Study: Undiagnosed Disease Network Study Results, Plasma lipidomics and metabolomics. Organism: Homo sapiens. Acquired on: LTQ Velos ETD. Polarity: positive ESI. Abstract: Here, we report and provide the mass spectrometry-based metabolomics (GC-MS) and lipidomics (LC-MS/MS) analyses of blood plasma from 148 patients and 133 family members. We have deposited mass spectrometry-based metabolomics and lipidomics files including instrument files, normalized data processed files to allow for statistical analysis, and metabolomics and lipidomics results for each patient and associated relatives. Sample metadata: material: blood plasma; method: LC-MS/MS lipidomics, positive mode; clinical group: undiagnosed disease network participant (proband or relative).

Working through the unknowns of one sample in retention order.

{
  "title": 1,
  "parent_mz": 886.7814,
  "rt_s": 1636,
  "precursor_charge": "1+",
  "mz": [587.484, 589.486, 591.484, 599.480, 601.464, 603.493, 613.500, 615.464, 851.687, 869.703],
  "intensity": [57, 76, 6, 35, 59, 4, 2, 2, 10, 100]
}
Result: Composition C56H104NO6+; not identified further. A better scan would help confirm this. Some main peaks are unassigned, so the spectrum may be mixed.

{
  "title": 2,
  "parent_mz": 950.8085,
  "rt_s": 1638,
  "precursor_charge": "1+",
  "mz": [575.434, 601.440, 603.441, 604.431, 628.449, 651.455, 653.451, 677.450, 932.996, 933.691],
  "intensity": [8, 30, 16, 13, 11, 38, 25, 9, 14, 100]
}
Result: Tentative composition C61H108NO6+. A better scan would help confirm this. Some main peaks are unassigned, so the spectrum may be mixed.

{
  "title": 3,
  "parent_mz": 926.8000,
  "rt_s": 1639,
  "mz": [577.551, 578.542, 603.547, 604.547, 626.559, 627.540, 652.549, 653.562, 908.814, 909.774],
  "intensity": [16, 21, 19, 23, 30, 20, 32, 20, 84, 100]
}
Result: Tentative composition C59H106NO6+. The selected precursor is its M+2 isotope peak.

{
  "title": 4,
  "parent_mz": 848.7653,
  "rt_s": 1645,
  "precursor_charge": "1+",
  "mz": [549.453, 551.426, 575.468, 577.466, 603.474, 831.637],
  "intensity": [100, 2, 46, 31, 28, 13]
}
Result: Tentative composition C53H102NO6+. A better scan would help confirm this.

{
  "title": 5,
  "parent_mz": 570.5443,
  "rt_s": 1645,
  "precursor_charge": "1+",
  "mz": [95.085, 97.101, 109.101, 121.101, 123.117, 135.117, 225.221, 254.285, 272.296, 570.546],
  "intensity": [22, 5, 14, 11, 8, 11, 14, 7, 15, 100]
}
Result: Tentative composition C35H72NO4+. A better scan would help confirm this.
Peak formulas, by exact mass: 570.546 C35H72NO4+ precursor; 225.221 C15H29O+; 135.117 C10H15+; 123.117 C9H15+; 121.101 C9H13+; 109.101 C8H13+; 97.101 C7H13+; 95.085 C7H11+

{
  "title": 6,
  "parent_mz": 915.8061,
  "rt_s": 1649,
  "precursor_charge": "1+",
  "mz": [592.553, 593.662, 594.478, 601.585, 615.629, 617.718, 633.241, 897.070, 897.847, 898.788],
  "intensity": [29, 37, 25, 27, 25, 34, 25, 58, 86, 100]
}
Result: Composition C57H107N2O6+; not identified further. Another ion of the same compound would help confirm this.

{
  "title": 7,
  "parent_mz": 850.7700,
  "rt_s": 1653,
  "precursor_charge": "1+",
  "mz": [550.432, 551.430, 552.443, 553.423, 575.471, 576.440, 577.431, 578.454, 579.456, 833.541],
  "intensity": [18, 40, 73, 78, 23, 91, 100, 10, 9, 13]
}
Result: Tentative composition C53H102NO6+. The selected precursor is its M+2 isotope peak.

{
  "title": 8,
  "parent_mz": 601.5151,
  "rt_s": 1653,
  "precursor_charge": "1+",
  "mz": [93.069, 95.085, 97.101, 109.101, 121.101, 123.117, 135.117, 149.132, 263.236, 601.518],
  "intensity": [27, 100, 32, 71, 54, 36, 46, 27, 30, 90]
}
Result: C39H69O4+; most likely C39H70O5 as [M+H-H2O]+. No structure assigned.
Peak formulas, by exact mass: 601.518 C39H69O4+ precursor; 263.236 C18H31O+; 149.132 C11H17+; 135.117 C10H15+; 123.117 C9H15+; 121.101 C9H13+; 109.101 C8H13+; 97.101 C7H13+; 95.085 C7H11+; 93.069 C7H9+

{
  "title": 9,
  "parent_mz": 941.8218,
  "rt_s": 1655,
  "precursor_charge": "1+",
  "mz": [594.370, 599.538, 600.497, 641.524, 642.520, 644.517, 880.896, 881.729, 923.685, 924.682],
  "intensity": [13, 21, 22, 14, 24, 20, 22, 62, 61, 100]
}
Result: Tentative composition C59H109N2O6+. Another ion of the same compound would help confirm this.

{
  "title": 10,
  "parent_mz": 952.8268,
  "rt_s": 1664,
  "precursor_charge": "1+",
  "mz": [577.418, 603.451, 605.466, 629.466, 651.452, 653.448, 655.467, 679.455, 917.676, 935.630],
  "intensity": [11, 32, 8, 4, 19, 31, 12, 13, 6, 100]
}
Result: Tentative composition C61H110NO6+. Some main peaks are unassigned, so the spectrum may be mixed.

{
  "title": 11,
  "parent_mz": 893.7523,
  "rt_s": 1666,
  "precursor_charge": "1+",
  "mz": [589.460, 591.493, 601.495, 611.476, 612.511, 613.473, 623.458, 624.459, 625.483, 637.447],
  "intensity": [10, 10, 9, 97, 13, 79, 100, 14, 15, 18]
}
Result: Composition C56H102NaO6+; not identified further. A better scan would help confirm this.

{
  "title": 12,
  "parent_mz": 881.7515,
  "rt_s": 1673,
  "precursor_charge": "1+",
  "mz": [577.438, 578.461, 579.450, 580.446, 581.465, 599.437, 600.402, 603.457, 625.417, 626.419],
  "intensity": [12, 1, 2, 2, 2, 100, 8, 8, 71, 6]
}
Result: Composition C55H102NaO6+; not identified further. A better scan would help confirm this. Some main peaks are unassigned, so the spectrum may be mixed.

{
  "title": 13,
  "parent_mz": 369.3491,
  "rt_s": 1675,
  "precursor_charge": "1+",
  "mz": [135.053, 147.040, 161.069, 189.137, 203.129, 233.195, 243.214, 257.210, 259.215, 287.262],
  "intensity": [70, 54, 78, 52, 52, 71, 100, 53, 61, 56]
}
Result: Tentative composition C27H45+. A better scan would help confirm this. Some main peaks are unassigned, so the spectrum may be mixed.

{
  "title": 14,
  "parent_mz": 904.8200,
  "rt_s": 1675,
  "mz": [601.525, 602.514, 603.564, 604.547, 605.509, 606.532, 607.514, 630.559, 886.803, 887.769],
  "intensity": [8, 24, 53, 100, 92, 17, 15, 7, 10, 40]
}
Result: Composition C57H108NO6+; not identified further. The selected precursor is its M+2 isotope peak.

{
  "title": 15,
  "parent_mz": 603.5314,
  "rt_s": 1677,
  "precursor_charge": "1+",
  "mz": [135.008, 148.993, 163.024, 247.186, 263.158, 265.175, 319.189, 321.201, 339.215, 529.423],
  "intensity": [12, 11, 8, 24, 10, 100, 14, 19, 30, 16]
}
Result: Tentative composition C39H71O4+. A better scan would help confirm this. Some main peaks are unassigned, so the spectrum may be mixed.

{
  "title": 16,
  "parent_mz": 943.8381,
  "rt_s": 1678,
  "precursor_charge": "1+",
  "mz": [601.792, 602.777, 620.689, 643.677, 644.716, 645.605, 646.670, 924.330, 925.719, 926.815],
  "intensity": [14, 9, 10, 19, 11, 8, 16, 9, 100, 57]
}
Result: Tentative composition C59H111N2O6+. Another ion of the same compound would help confirm this.

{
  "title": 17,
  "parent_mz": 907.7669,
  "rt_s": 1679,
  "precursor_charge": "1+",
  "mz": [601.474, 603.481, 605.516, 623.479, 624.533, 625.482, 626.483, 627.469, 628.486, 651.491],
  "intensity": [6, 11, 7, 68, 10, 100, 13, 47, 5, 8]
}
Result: Composition C57H104NaO6+; not identified further. A better scan would help confirm this.

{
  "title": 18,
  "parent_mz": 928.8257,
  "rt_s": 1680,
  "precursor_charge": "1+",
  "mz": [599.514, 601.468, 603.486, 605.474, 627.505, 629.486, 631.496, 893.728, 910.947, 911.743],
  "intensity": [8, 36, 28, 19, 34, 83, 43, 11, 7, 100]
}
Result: Composition C59H110NO6+; not identified further. A better scan would help confirm this. Some main peaks are unassigned, so the spectrum may be mixed.

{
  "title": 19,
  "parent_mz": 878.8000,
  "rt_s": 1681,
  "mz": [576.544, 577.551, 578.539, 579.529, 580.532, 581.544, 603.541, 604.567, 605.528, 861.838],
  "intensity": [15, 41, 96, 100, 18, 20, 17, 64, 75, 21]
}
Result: Tentative composition C55H106NO6+. The selected precursor is its M+2 isotope peak.

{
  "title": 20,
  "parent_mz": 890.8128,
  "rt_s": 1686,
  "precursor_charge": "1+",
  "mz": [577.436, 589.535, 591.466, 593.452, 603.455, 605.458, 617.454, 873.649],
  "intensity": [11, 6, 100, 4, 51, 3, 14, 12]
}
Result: Composition C56H108NO6+; not identified further. A better scan would help confirm this. Some main peaks are unassigned, so the spectrum may be mixed.

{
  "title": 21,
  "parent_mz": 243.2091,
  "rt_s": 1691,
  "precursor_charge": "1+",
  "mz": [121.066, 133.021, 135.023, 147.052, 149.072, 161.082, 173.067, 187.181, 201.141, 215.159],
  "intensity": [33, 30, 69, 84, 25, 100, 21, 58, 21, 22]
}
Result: Composition C18H27+; not identified further. A better scan would help confirm this. Some main peaks are unassigned, so the spectrum may be mixed.

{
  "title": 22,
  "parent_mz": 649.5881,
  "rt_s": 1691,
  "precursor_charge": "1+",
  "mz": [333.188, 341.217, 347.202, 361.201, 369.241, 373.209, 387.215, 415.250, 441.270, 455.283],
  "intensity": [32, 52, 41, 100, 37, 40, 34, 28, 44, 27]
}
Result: Tentative composition C45H77O2+. A better scan would help confirm this. Some main peaks are unassigned, so the spectrum may be mixed.

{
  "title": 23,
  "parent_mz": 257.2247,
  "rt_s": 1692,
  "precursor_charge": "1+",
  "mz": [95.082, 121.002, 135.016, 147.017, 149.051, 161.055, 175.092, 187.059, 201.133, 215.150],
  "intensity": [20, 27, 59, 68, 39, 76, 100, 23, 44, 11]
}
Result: Composition C19H29+; not identified further. A better scan would help confirm this. Some main peaks are unassigned, so the spectrum may be mixed.

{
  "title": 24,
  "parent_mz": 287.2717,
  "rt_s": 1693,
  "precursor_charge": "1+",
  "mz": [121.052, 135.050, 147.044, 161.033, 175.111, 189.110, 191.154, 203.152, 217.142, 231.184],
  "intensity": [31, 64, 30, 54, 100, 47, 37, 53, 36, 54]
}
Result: Composition C21H35+; not identified further. A better scan would help confirm this. Some main peaks are unassigned, so the spectrum may be mixed.

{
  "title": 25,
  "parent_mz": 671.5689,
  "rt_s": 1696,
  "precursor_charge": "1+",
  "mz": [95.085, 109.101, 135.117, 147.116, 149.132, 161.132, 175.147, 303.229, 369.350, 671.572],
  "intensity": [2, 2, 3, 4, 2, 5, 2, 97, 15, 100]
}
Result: Tentatively the lipid CE 18:2 (C45H76O2, [M+Na]+).
Peak formulas, by exact mass: 671.572 C45H76NaO2+ precursor; 369.350 C27H45+; 303.229 C18H32NaO2+; 161.132 C12H17+; 147.116 C11H15+

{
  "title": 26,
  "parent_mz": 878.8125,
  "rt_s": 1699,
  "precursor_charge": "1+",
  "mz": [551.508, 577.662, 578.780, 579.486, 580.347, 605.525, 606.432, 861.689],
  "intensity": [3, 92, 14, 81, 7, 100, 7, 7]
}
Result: Tentative composition C55H108NO6+. Likely class: Glycerolipids.
Peak formulas, by exact mass: 579.486 C35H65NO5+•; 577.662 C41H85+

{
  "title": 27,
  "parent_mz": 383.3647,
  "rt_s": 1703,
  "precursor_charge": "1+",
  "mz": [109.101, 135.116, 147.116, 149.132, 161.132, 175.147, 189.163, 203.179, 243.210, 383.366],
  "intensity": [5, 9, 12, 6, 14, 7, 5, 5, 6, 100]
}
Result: Composition C28H47+; not identified further. Likely class: Steroids and steroid derivatives.
Candidates, with the chance of each: Campesterol, CC(C)C(C)CCC(C)C1CCC2C3CC=C4CC(O)CCC4(C)C3CCC12C as [M+H-H2O]+, p=30%; 6alpha-hydroxycampestanol, CC(C)C(C)CCC(C)C1CCC2C3CC(O)C4CC(O)CCC4(C)C3CCC12C as [M+H-2H2O]+, p=4%; none of these, p=66%
Peak formulas, by exact mass: 383.366 C28H47+ precursor; 243.210 C18H27+; 203.179 C15H23+; 189.163 C14H21+; 175.147 C13H19+; 161.132 C12H17+; 149.132 C11H17+; 147.116 C11H15+; 135.116 C10H15+; 109.101 C8H13+

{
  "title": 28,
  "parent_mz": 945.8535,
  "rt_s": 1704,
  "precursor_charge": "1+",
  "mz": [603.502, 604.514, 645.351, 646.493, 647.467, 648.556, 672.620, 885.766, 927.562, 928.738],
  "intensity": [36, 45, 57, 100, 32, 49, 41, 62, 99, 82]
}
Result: Tentative composition C59H113N2O6+. Another ion of the same compound would help confirm this. Some main peaks are unassigned, so the spectrum may be mixed.

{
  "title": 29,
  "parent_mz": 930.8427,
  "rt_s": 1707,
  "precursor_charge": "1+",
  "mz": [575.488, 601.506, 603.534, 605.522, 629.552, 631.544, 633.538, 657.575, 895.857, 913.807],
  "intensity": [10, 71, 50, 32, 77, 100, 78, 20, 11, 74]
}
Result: Composition C59H112NO6+; not identified further.

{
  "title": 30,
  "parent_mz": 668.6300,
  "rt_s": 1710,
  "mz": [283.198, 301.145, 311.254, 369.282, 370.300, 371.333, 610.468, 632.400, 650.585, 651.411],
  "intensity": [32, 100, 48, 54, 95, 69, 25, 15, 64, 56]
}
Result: Tentative composition C45H82NO2+.

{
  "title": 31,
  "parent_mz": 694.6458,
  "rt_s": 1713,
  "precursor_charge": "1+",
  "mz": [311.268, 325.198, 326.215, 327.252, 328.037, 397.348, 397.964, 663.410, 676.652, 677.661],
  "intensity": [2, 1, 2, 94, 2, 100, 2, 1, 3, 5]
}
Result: Tentative composition C47H84NO2+. A better scan would help confirm this.

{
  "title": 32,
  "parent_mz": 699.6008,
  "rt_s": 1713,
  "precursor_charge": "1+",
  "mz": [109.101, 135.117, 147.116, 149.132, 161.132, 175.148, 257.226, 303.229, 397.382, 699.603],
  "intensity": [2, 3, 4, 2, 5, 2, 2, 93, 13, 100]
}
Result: Likely SE 29:1/18:2, CCCCCC=CCC=CCCCCCCCC(=O)OC1CCC2(C)C(=CCC3C2CCC2(C)C(C(C)CCC(CC)C(C)C)CCC32)C1 or a close isomer (C47H80O2, [M+Na]+). Likely class: Steroids and steroid derivatives.
Candidates for C47H80O2 [M+Na]+, with the chance of each: SE 29:1/18:2, CCCCCC=CCC=CCCCCCCCC(=O)OC1CCC2(C)C(=CCC3C2CCC2(C)C(C(C)CCC(CC)C(C)C)CCC32)C1, p=79%; none of these, p=21%
Peak formulas, by exact mass: 699.603 C47H80NaO2+ precursor; 397.382 C29H49+; 303.229 C18H32NaO2+; 161.132 C12H17+; 147.116 C11H15+

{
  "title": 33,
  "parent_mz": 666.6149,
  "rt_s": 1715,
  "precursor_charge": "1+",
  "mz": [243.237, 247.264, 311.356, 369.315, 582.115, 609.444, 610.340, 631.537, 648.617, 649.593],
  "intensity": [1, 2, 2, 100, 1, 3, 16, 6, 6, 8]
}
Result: Likely the lipid CE 18:2 (C45H76O2, [M+NH4]+). A better scan would help confirm this.
Peak formulas, by exact mass: 369.315 C26H41O+

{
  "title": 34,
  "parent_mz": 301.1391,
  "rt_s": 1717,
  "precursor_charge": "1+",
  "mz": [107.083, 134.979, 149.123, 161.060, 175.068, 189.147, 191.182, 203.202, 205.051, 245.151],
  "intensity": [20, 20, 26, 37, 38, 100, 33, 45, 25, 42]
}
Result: Tentative composition C16H22NaO4+. A better scan would help confirm this.
